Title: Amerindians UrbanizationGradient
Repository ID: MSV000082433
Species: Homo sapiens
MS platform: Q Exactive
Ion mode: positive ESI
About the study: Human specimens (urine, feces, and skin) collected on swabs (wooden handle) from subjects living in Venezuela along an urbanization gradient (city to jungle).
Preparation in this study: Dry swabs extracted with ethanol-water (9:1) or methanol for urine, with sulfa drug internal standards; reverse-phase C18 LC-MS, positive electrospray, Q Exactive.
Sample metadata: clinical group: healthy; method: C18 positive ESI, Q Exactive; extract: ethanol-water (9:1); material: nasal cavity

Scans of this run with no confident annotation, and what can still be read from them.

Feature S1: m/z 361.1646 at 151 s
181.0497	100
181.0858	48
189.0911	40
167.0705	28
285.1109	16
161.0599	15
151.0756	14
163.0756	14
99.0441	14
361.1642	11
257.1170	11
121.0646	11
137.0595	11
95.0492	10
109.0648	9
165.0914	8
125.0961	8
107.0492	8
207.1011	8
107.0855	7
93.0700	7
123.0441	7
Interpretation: Ion C20H25O6+, likely [M+H]+ of C20H24O6; structure open.
Fragment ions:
  361.1642 = C20H25O6+ precursor
  285.1109 = C17H17O4+
  257.1170 = C16H17O3+
  207.1011 = C12H15O3+
  189.0911 = C12H13O2+
  181.0858 = C10H13O3+
  181.0497 = C9H9O4+
  167.0705 = C9H11O3+
  165.0914 = C10H13O2+
  163.0756 = C10H11O2+
  161.0599 = C10H9O2+
  151.0756 = C9H11O2+
  137.0595 = C8H9O2+
  123.0441 = C7H7O2+
  121.0646 = C8H9O+
  109.0648 = C7H9O+
  107.0855 = C8H11+
  107.0492 = C7H7O+
  99.0441 = C5H7O2+
  95.0492 = C6H7O+
  93.0700 = C7H9+

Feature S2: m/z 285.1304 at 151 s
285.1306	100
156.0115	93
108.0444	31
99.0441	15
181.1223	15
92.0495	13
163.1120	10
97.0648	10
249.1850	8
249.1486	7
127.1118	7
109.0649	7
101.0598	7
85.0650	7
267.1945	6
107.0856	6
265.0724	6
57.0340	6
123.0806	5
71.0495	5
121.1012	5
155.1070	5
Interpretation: Best ion formula, uncertain: C12H22NaO6+. This ion alone may not settle the call.

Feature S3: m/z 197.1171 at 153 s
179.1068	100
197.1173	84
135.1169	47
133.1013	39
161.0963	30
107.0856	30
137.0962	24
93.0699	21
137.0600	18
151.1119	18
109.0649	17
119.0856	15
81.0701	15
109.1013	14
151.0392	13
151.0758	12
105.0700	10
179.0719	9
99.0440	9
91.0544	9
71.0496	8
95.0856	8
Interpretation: Likely Loliolide, CC1(C)CC(O)CC2(C)OC(=O)C=C12 (C11H16O3, [M+H]+). Class: Benzofurans.
Fragment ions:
  197.1173 = C11H17O3+ precursor
  179.1068 = C11H15O2+
  161.0963 = C11H13O+
  151.1119 = C10H15O+
  151.0758 = C9H11O2+
  137.0962 = C9H13O+
  137.0600 = C8H9O2+
  135.1169 = C10H15+
  119.0856 = C9H11+
  109.1013 = C8H13+
  109.0649 = C7H9O+
  107.0856 = C8H11+
  105.0700 = C8H9+
  99.0440 = C5H7O2+
  95.0856 = C7H11+
  93.0699 = C7H9+
  91.0544 = C7H7+
  81.0701 = C6H9+
  71.0496 = C4H7O+
Candidates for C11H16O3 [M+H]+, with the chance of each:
  Loliolide, CC1(C)CC(O)CC2(C)OC(=O)C=C12 0.82
  other 0.18

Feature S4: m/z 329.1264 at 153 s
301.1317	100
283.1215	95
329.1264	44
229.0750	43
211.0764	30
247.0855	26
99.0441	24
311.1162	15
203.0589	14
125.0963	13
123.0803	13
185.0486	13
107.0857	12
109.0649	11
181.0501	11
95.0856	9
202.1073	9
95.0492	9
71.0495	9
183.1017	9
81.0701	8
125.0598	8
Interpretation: Reads as metal adduct ion. A better scan would help confirm this.

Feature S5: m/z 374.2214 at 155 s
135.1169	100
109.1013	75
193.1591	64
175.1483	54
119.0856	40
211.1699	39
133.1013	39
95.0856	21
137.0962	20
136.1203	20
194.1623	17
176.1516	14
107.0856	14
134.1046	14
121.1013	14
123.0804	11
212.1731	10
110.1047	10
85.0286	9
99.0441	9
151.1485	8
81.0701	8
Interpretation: Low-mass fragments fit 151.1485 C11H19+, 135.1169 C10H15+, 119.0856 C9H11+, 109.1013 C8H13+, 107.0856 C8H11+, 95.0856 C7H11+, 85.0286 C4H5O2+, 81.0701 C6H9+. No formula scored well. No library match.

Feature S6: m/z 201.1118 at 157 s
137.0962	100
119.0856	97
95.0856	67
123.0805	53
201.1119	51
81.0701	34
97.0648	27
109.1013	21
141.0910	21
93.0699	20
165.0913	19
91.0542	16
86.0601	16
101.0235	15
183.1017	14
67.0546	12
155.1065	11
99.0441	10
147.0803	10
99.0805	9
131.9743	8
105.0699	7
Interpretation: Ion C10H17O4+, likely [M+H]+ of C10H16O4; structure open.
Fragment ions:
  201.1119 = C10H17O4+ precursor
  183.1017 = C10H15O3+
  165.0913 = C10H13O2+
  155.1065 = C9H15O2+
  147.0803 = C10H11O+
  141.0910 = C8H13O2+
  137.0962 = C9H13O+
  119.0856 = C9H11+
  109.1013 = C8H13+
  105.0699 = C8H9+
  101.0235 = C4H5O3+
  99.0805 = C6H11O+
  99.0441 = C5H7O2+
  97.0648 = C6H9O+
  95.0856 = C7H11+
  93.0699 = C7H9+
  91.0542 = C7H7+
  81.0701 = C6H9+
  67.0546 = C5H7+

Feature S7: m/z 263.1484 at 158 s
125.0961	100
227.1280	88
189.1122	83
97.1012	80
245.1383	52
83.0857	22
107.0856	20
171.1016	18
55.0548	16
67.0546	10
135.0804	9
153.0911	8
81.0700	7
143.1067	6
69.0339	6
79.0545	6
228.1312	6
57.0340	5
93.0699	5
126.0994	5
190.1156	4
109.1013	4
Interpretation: Likely the lipid MG 9:1;O2 (C12H22O6, [M+H]+).
Fragment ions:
  245.1383 = C12H21O5+
  227.1280 = C12H19O4+
  189.1122 = C9H17O4+
  171.1016 = C9H15O3+
  153.0911 = C9H13O2+
  143.1067 = C8H15O2+
  107.0856 = C8H11+
  97.1012 = C7H13+
  93.0699 = C7H9+
  83.0857 = C6H11+
  81.0700 = C6H9+
  79.0545 = C6H7+
  69.0339 = C4H5O+
  67.0546 = C5H7+
  57.0340 = C3H5O+
  55.0548 = C4H7+

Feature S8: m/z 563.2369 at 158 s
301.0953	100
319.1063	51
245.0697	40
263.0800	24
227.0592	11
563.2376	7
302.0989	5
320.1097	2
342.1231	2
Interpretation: Ranked ion formulas (unconfirmed): C29H36N2NaO8+ 0.12. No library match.

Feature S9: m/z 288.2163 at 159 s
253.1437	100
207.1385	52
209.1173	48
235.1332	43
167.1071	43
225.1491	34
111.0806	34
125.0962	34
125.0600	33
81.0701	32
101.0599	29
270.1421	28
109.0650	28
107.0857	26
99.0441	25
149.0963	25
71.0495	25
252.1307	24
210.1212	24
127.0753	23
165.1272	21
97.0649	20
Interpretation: Best ion formula, uncertain: C15H30NO4+. A better scan would help confirm this.
Fragment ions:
  225.1491 = C13H21O3+
  207.1385 = C13H19O2+
  149.0963 = C10H13O+
  127.0753 = C7H11O2+
  125.0600 = C7H9O2+
  111.0806 = C7H11O+
  109.0650 = C7H9O+
  107.0857 = C8H11+
  101.0599 = C5H9O2+
  99.0441 = C5H7O2+
  97.0649 = C6H9O+
  81.0701 = C6H9+
  71.0495 = C4H7O+

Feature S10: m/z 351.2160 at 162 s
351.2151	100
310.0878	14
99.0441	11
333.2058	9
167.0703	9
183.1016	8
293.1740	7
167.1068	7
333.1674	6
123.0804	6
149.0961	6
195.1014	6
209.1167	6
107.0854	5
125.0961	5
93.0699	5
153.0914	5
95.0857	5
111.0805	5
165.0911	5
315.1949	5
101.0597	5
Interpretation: The ion is C20H31O5+. A better scan would help confirm this.
Fragment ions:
  351.2151 = C20H31O5+ precursor
  333.2058 = C20H29O4+
  315.1949 = C20H27O3+
  293.1740 = C17H25O4+
  209.1167 = C12H17O3+
  195.1014 = C11H15O3+
  183.1016 = C10H15O3+
  167.1068 = C10H15O2+
  167.0703 = C9H11O3+
  165.0911 = C10H13O2+
  153.0914 = C9H13O2+
  149.0961 = C10H13O+
  111.0805 = C7H11O+
  107.0854 = C8H11+
  101.0597 = C5H9O2+
  99.0441 = C5H7O2+
  95.0857 = C7H11+
  93.0699 = C7H9+

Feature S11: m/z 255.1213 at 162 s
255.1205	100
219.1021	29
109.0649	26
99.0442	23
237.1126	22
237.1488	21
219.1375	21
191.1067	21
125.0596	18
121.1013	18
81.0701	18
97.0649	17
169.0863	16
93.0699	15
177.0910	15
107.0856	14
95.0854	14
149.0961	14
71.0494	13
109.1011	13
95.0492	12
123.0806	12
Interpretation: Mass differences fit CH2O2 + H2O to 191.1067. Ranked ion formulas (unconfirmed): C13H19O5+ 0.81. If right, neutral C13H18O5, [M+H]+. Assuming C13H19O5+: assigned ions: 237.1126 C13H17O4+, 219.1021 C13H15O3+, 191.1067 C12H15O2+, 177.0910 C11H13O2+, 169.0863 C9H13O3+, 149.0961 C10H13O+, 125.0596 C7H9O2+, 109.1011 C8H13+, 109.0649 C7H9O+, 107.0856 C8H11+, 99.0442 C5H7O2+, 97.0649 C6H9O+, 95.0854 C7H11+, 95.0492 C6H7O+, 93.0699 C7H9+, 81.0701 C6H9+, 71.0494 C4H7O+. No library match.

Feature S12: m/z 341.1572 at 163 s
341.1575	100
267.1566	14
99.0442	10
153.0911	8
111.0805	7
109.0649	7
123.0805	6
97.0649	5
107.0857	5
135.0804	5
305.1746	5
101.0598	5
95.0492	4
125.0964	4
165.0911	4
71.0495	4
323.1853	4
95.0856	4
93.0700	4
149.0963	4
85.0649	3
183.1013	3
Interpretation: Ion C15H26NaO7+, likely [M+Na]+ of C15H26O7; structure open. This ion alone may not settle the call.
Fragment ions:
  341.1575 = C15H26NaO7+ precursor
  267.1566 = C13H24NaO4+
  183.1013 = C10H15O3+
  165.0911 = C10H13O2+
  153.0911 = C9H13O2+
  149.0963 = C10H13O+
  111.0805 = C7H11O+
  109.0649 = C7H9O+
  107.0857 = C8H11+
  101.0598 = C5H9O2+
  99.0442 = C5H7O2+
  97.0649 = C6H9O+
  95.0856 = C7H11+
  95.0492 = C6H7O+
  93.0700 = C7H9+
  85.0649 = C5H9O+
  71.0495 = C4H7O+

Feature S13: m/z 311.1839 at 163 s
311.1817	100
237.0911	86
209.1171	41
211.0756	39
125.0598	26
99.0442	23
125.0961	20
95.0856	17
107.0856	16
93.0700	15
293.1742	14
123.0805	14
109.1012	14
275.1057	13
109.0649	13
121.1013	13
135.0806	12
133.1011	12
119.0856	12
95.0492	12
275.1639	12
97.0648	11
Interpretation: Mass differences fit H2O to 293.1742, 2 H2O to 275.1639. Low-mass fragments fit 119.0856 C9H11+, 109.1012 C8H13+, 107.0856 C8H11+, 95.0856 C7H11+, 93.0700 C7H9+. No formula scored well. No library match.

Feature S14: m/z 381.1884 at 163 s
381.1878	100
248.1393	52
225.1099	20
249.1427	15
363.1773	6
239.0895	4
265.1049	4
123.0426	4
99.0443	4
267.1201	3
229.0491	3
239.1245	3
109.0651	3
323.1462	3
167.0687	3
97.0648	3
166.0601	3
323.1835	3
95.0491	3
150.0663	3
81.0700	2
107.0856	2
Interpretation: Ion C18H30NaO7+, likely [M+Na]+ of C18H30O7; structure open. A better scan would help confirm this.
Fragment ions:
  381.1878 = C18H30NaO7+ precursor
  363.1773 = C18H28NaO6+
  323.1835 = C16H28NaO5+
  323.1462 = C15H24NaO6+
  267.1201 = C12H20NaO5+
  265.1049 = C12H18NaO5+
  239.1245 = C11H20NaO4+
  239.0895 = C10H16NaO5+
  225.1099 = C10H18NaO4+
  167.0687 = C7H12NaO3+
  123.0426 = C5H8NaO2+
  109.0651 = C7H9O+
  107.0856 = C8H11+
  99.0443 = C5H7O2+
  97.0648 = C6H9O+
  95.0491 = C6H7O+
  81.0700 = C6H9+

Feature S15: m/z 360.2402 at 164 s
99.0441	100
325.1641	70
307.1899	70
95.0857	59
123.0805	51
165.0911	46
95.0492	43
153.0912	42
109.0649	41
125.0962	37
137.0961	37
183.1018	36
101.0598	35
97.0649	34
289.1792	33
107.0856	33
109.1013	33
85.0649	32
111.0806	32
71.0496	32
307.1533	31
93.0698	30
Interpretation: Best ion formula, uncertain: C18H34NO6+.
Fragment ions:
  307.1899 = C18H27O4+
  289.1792 = C18H25O3+
  183.1018 = C10H15O3+
  165.0911 = C10H13O2+
  153.0912 = C9H13O2+
  137.0961 = C9H13O+
  111.0806 = C7H11O+
  109.1013 = C8H13+
  109.0649 = C7H9O+
  107.0856 = C8H11+
  101.0598 = C5H9O2+
  99.0441 = C5H7O2+
  97.0649 = C6H9O+
  95.0857 = C7H11+
  95.0492 = C6H7O+
  93.0698 = C7H9+
  85.0649 = C5H9O+
  71.0496 = C4H7O+

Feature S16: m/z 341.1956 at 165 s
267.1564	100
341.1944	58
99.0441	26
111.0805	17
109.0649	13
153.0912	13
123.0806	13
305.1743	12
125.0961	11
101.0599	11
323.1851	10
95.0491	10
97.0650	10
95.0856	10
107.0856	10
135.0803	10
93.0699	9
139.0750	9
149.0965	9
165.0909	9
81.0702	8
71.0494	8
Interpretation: The ion is C18H29O6+. A better scan would help confirm this.
Fragment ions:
  341.1944 = C18H29O6+ precursor
  323.1851 = C18H27O5+
  305.1743 = C18H25O4+
  165.0909 = C10H13O2+
  153.0912 = C9H13O2+
  149.0965 = C10H13O+
  139.0750 = C8H11O2+
  111.0805 = C7H11O+
  109.0649 = C7H9O+
  107.0856 = C8H11+
  101.0599 = C5H9O2+
  99.0441 = C5H7O2+
  97.0650 = C6H9O+
  95.0856 = C7H11+
  95.0491 = C6H7O+
  93.0699 = C7H9+
  81.0702 = C6H9+
  71.0494 = C4H7O+

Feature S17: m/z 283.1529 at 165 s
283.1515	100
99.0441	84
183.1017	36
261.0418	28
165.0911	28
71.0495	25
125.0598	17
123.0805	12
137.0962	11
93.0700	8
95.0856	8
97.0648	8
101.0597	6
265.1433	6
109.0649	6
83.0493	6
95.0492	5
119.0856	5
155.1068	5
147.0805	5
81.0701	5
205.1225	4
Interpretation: Mass differences fit C6H10O4 to 137.0962. Low-mass fragments fit 119.0856 C9H11+, 95.0856 C7H11+, 93.0700 C7H9+, 81.0701 C6H9+, 71.0495 C4H7O+. No formula scored well. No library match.

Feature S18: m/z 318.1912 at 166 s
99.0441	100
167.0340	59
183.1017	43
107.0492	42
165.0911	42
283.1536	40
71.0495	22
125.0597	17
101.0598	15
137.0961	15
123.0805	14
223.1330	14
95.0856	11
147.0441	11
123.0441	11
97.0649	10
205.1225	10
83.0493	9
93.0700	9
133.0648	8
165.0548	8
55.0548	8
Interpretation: Ion C15H28NO6+, likely [M+NH4]+ of C15H24O6; structure open.
Fragment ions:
  283.1536 = C15H23O5+
  223.1330 = C13H19O3+
  205.1225 = C13H17O2+
  183.1017 = C10H15O3+
  167.0340 = C8H7O4+
  165.0911 = C10H13O2+
  165.0548 = C9H9O3+
  147.0441 = C9H7O2+
  137.0961 = C9H13O+
  133.0648 = C9H9O+
  125.0597 = C7H9O2+
  123.0441 = C7H7O2+
  107.0492 = C7H7O+
  101.0598 = C5H9O2+
  99.0441 = C5H7O2+
  97.0649 = C6H9O+
  95.0856 = C7H11+
  93.0700 = C7H9+
  83.0493 = C5H7O+
  71.0495 = C4H7O+
  55.0548 = C4H7+

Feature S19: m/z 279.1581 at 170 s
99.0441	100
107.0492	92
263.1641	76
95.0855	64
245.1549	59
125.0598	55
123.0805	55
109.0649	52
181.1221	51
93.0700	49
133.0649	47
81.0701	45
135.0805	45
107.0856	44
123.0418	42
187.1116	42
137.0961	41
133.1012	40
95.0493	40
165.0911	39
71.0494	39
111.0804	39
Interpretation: Best ion formula, uncertain: C16H23O4+.
Fragment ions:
  187.1116 = C13H15O+
  181.1221 = C11H17O2+
  165.0911 = C10H13O2+
  137.0961 = C9H13O+
  133.0649 = C9H9O+
  125.0598 = C7H9O2+
  111.0804 = C7H11O+
  109.0649 = C7H9O+
  107.0856 = C8H11+
  107.0492 = C7H7O+
  99.0441 = C5H7O2+
  95.0855 = C7H11+
  95.0493 = C6H7O+
  93.0700 = C7H9+
  81.0701 = C6H9+
  71.0494 = C4H7O+

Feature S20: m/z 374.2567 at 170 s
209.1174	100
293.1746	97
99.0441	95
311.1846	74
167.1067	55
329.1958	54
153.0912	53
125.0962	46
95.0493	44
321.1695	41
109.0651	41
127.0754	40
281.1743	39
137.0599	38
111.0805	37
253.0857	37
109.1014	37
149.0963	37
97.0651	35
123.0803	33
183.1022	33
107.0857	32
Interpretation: Ion C19H36NO6+, likely [M+NH4]+ of C19H32O6; structure open.
Fragment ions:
  329.1958 = C17H29O6+
  311.1846 = C17H27O5+
  293.1746 = C17H25O4+
  281.1743 = C16H25O4+
  183.1022 = C10H15O3+
  167.1067 = C10H15O2+
  153.0912 = C9H13O2+
  149.0963 = C10H13O+
  137.0599 = C8H9O2+
  127.0754 = C7H11O2+
  111.0805 = C7H11O+
  109.1014 = C8H13+
  109.0651 = C7H9O+
  107.0857 = C8H11+
  99.0441 = C5H7O2+
  97.0651 = C6H9O+
  95.0493 = C6H7O+

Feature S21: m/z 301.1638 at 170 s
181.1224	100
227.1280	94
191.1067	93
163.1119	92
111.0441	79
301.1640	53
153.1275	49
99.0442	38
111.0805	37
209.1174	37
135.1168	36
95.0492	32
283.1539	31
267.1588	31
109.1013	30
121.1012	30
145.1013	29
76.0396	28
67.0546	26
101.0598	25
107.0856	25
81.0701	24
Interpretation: Best ion formula, uncertain: C15H25O6+.
Fragment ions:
  301.1640 = C15H25O6+ precursor
  283.1539 = C15H23O5+
  227.1280 = C12H19O4+
  209.1174 = C12H17O3+
  191.1067 = C12H15O2+
  181.1224 = C11H17O2+
  163.1119 = C11H15O+
  153.1275 = C10H17O+
  145.1013 = C11H13+
  135.1168 = C10H15+
  111.0805 = C7H11O+
  111.0441 = C6H7O2+
  109.1013 = C8H13+
  107.0856 = C8H11+
  101.0598 = C5H9O2+
  99.0442 = C5H7O2+
  95.0492 = C6H7O+
  81.0701 = C6H9+
  67.0546 = C5H7+

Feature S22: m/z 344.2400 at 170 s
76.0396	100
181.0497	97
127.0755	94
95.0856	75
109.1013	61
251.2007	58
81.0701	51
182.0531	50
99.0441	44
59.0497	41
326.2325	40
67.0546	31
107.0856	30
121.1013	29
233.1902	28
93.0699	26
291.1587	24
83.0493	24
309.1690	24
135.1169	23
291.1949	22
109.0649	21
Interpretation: Low-mass fragments fit 135.1169 C10H15+, 109.1013 C8H13+, 107.0856 C8H11+, 95.0856 C7H11+, 93.0699 C7H9+, 81.0701 C6H9+, 76.0396 C2H6NO2+, 67.0546 C5H7+, 59.0497 C3H7O+. No formula scored well. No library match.
